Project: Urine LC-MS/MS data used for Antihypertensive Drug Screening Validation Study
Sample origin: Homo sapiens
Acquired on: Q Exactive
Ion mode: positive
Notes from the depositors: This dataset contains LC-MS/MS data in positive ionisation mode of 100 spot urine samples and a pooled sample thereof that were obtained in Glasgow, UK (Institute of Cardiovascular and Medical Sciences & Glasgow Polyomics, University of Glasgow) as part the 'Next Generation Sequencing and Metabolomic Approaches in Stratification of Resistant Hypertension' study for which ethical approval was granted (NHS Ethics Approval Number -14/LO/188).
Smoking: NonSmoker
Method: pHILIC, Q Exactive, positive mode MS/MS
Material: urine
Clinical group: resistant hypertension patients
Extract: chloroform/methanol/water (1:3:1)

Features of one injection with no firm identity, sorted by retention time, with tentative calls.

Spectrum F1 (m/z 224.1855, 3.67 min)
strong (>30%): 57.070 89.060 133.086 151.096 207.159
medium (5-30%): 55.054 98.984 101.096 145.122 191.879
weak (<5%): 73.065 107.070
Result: No confident match or formula.

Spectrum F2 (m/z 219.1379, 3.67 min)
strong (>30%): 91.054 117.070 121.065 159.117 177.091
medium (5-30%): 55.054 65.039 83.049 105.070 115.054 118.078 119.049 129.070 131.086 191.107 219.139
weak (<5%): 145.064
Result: By mass alone: 129.070 C10H9+, 121.065 C8H9O+, 119.049 C8H7O+, 117.070 C9H9+, 115.054 C9H7+, 105.070 C8H9+, 91.054 C7H7+, 83.049 C5H7O+, 65.039 C5H5+, 55.054 C4H7+.

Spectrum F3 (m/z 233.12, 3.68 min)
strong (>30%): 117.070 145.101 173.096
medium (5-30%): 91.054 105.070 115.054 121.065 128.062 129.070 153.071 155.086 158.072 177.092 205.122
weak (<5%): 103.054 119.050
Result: Unknown.
